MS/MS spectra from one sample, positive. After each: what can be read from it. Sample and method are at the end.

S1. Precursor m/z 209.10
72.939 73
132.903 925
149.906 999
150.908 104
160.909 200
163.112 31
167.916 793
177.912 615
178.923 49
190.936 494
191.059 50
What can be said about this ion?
Likely inorganic or metal-containing ion. Observed at 5.2 min.

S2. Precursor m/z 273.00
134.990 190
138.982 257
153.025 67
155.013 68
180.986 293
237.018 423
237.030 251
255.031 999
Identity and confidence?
Likely inorganic or metal-containing ion. A better scan would help confirm this. Observed at 5.2 min.

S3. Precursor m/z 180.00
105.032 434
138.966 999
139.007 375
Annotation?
Likely inorganic or metal-containing ion. A better scan would help confirm this. Observed at 5.2 min.

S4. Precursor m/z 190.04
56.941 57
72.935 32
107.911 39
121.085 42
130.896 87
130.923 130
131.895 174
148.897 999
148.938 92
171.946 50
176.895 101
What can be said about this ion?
Likely inorganic or metal-containing ion. Observed at 5.2 min.

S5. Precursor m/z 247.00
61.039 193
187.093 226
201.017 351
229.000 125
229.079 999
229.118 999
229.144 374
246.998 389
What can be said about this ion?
Likely inorganic or metal-containing ion. A better scan would help confirm this. Observed at 5.2 min.

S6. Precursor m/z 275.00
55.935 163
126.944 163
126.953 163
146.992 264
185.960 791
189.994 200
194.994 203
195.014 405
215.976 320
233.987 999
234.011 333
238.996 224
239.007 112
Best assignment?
Likely inorganic or metal-containing ion. A better scan would help confirm this. Observed at 5.2 min.

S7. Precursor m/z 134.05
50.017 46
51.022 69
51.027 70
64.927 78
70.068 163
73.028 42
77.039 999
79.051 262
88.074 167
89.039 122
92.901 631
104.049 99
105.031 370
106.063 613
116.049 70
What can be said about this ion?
Likely inorganic or metal-containing ion. A better scan would help confirm this. Observed at 5.2 min.

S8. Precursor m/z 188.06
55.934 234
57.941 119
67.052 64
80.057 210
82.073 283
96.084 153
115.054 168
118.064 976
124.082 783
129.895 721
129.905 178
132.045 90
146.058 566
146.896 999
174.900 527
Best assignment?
Likely inorganic or metal-containing ion. A better scan would help confirm this. Observed at 5.2 min.

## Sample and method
Source: Mus musculus
MS platform: ABI Sciex 5600 TripleTOF
Preparation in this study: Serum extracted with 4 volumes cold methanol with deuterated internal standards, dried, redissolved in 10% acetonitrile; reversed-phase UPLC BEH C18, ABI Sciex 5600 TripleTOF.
Treatment: none (chow diet)
Material: serum
Genotype: wild type
Sample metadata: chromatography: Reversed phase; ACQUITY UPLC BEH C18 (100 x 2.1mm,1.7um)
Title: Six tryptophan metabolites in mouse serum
